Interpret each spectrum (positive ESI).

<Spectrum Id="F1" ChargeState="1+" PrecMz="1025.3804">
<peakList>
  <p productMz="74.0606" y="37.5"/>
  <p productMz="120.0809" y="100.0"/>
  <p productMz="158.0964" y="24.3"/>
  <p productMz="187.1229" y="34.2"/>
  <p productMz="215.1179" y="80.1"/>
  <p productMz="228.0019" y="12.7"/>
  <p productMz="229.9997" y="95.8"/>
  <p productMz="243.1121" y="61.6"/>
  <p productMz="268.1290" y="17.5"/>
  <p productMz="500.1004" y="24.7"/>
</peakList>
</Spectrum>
Fragments with one fitting formula: 158.0964 C11H12N+, 120.0809 C8H10N+, 74.0606 C3H8NO+. Commonly read as 120.0809 (phenylalanine immonium), though other structures fit. RT = 9.0 min

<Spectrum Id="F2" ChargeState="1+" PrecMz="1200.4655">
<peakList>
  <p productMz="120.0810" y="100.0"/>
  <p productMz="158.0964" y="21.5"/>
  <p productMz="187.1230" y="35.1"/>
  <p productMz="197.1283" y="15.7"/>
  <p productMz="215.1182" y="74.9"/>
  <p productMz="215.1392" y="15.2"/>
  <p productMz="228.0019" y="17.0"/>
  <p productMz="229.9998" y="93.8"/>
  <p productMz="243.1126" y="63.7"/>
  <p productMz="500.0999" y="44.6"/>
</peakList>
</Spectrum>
Fragments with one fitting formula: 158.0964 C11H12N+, 120.0810 C8H10N+. Commonly read as 120.0810 (phenylalanine immonium), though other structures fit. RT = 8.9 min

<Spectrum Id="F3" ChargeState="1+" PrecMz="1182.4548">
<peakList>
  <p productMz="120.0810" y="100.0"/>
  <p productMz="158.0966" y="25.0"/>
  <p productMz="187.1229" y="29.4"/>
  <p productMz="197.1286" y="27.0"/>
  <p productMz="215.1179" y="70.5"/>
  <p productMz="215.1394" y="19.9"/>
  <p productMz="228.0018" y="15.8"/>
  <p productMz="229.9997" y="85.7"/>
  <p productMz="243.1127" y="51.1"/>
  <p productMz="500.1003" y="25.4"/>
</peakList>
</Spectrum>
Fragments with one fitting formula: 158.0966 C11H12N+, 120.0810 C8H10N+. Commonly read as 120.0810 (phenylalanine immonium), though other structures fit. RT = 8.8 min

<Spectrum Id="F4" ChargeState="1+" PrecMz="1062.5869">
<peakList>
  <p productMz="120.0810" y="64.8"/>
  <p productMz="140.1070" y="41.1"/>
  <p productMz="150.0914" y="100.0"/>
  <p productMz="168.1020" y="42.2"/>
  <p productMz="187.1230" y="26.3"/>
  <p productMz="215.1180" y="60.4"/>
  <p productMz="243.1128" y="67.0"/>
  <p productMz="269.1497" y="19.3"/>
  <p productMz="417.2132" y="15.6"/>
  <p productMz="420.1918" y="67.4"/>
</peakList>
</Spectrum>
Fragments with one fitting formula: 150.0914 C9H12NO+, 140.1070 C8H14NO+, 120.0810 C8H10N+. Commonly read as 120.0810 (phenylalanine immonium), though other structures fit. RT = 8.9 min

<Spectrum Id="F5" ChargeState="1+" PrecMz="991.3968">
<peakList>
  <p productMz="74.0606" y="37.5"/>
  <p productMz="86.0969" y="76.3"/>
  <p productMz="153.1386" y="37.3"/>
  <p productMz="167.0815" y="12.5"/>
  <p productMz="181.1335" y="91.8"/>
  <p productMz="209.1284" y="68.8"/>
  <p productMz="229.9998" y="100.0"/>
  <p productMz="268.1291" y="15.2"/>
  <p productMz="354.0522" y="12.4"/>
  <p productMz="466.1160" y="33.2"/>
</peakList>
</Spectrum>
Fragments with one fitting formula: 167.0815 C8H11N2O2+, 153.1386 C9H17N2+, 86.0969 C5H12N+, 74.0606 C3H8NO+. Commonly read as 86.0969 (leucine or isoleucine immonium), though other structures fit. RT = 8.8 min

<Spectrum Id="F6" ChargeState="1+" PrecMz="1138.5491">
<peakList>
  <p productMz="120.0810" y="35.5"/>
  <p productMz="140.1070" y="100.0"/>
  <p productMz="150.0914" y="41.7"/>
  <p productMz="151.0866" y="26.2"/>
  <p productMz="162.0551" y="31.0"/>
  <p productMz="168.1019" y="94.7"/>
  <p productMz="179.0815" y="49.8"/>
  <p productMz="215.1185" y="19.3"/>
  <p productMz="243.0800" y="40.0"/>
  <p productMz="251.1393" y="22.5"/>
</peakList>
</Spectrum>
Fragments with one fitting formula: 151.0866 C8H11N2O+, 150.0914 C9H12NO+, 140.1070 C8H14NO+, 120.0810 C8H10N+. Commonly read as 120.0810 (phenylalanine immonium), though other structures fit. RT = 8.8 min

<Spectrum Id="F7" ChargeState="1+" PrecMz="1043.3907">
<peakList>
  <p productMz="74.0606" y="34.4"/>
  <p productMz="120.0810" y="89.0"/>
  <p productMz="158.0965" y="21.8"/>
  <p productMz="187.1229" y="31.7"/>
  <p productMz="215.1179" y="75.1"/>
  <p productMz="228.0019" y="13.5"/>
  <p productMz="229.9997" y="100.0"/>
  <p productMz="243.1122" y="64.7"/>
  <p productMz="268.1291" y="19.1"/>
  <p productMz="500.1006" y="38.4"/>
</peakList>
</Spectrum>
Fragments with one fitting formula: 158.0965 C11H12N+, 120.0810 C8H10N+, 74.0606 C3H8NO+. Commonly read as 120.0810 (phenylalanine immonium), though other structures fit. RT = 9.0 min

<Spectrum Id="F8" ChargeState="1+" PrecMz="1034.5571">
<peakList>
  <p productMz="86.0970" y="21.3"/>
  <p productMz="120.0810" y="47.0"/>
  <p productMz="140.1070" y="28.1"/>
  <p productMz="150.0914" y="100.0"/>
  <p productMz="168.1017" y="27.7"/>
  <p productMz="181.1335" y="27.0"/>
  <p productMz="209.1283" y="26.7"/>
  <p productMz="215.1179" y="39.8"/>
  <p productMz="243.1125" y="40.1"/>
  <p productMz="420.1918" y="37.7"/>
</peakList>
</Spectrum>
Fragments with one fitting formula: 150.0914 C9H12NO+, 140.1070 C8H14NO+, 120.0810 C8H10N+, 86.0970 C5H12N+. Commonly read as 120.0810 (phenylalanine immonium), 86.0970 (leucine or isoleucine immonium), though other structures fit. RT = 8.8 min

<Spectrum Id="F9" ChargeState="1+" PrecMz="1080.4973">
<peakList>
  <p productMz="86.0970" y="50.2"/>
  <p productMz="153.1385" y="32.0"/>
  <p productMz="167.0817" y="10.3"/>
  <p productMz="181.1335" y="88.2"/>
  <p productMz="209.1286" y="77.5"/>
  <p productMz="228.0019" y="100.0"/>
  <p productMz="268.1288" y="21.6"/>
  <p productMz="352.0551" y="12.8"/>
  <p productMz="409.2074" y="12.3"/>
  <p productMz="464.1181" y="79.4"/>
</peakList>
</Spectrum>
Fragments with one fitting formula: 167.0817 C8H11N2O2+, 86.0970 C5H12N+. Commonly read as 86.0970 (leucine or isoleucine immonium), though other structures fit. RT = 8.9 min

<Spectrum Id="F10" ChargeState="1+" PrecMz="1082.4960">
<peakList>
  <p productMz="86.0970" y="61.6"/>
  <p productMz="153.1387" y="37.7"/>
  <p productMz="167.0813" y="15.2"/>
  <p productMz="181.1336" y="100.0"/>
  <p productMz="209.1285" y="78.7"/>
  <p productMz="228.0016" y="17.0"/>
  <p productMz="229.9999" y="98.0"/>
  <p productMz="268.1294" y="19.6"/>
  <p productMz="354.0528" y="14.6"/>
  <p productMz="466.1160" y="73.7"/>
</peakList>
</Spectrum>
Fragments with one fitting formula: 153.1387 C9H17N2+, 86.0970 C5H12N+. Commonly read as 86.0970 (leucine or isoleucine immonium), though other structures fit. RT = 8.9 min

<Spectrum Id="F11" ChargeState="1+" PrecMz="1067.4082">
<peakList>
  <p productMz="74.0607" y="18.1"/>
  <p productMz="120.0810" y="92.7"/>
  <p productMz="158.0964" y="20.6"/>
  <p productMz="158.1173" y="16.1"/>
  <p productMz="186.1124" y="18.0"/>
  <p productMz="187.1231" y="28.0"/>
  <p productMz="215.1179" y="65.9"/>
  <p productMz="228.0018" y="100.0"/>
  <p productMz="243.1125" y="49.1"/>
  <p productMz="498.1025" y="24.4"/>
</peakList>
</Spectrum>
Fragments with one fitting formula: 158.0964 C11H12N+, 120.0810 C8H10N+, 74.0607 C3H8NO+. Commonly read as 120.0810 (phenylalanine immonium), though other structures fit. RT = 8.9 min

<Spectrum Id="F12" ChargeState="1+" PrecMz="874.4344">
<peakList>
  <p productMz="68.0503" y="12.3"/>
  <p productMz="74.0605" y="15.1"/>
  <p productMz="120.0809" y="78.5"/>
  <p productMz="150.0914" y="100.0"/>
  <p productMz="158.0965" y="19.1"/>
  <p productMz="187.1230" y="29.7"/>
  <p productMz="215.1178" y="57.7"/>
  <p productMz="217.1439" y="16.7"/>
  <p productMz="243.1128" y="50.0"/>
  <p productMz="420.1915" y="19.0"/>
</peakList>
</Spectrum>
Fragments with one fitting formula: 158.0965 C11H12N+, 150.0914 C9H12NO+, 120.0809 C8H10N+, 74.0605 C3H8NO+. Commonly read as 120.0809 (phenylalanine immonium), though other structures fit. RT = 8.8 min

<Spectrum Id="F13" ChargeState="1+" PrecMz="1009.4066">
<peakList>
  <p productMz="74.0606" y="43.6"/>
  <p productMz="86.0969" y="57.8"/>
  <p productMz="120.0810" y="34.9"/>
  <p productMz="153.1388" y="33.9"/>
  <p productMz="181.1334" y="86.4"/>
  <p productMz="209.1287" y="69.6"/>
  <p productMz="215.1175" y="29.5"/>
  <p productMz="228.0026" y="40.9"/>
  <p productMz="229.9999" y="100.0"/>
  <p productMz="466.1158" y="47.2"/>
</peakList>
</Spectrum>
Fragments with one fitting formula: 153.1388 C9H17N2+, 120.0810 C8H10N+, 86.0969 C5H12N+, 74.0606 C3H8NO+. Commonly read as 120.0810 (phenylalanine immonium), 86.0969 (leucine or isoleucine immonium), though other structures fit. RT = 9.0 min

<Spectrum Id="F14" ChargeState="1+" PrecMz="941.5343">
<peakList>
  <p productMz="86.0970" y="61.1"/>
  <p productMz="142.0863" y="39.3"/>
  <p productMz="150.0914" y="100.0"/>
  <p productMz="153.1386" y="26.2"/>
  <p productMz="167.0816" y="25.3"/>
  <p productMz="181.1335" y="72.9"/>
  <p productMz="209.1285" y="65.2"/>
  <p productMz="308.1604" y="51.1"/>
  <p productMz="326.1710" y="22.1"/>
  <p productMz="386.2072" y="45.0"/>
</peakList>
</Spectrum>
Best ion formula, uncertain: C47H73N8O12+. Estimated probability 0.70. RT = 8.8 min.
Annotated peaks: 386.2072 C19H26N6O3+•; 326.1710 C15H24N3O5+; 308.1604 C15H22N3O4+; 209.1285 C11H17N2O2+; 181.1335 C10H17N2O+; 167.0816 C8H11N2O2+; 153.1386 C9H17N2+; 150.0914 C9H12NO+; 142.0863 C7H12NO2+; 86.0970 C5H12N+

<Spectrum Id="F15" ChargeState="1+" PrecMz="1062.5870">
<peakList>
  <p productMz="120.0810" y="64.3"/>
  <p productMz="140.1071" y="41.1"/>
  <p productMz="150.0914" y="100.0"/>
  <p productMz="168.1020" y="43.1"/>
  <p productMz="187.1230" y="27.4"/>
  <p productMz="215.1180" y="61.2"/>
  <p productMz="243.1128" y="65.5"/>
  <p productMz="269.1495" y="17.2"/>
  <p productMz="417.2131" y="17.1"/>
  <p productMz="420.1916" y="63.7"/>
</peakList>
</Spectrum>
Fragments with one fitting formula: 150.0914 C9H12NO+, 140.1071 C8H14NO+, 120.0810 C8H10N+. Commonly read as 120.0810 (phenylalanine immonium), though other structures fit. RT = 8.7 min

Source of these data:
Source: Rivularia sp.
Instrument: Q Exactive HF
Preparation in this study: Methanol extract or standards injected on Kinetex C18 micro-flow column (150x1 mm) with water/acetonitrile 0.1% formic acid gradient; post-column ammonium acetate make-up and chymotrypsin infusion; Q Exactive HF, positive mode.
Study design: Method validation of native metabolomics, where chymotrypsin is infused post-column to detect protein-small molecule binding. Runs include a cyanobacterial crude extract, blanks, QC and standards or purified compounds tested for binding.
Run details: material: cyanobacterial biofilm crude extract
Title: Native Metabolomics - Chymotrypsin Binding Validation Experiments
Repository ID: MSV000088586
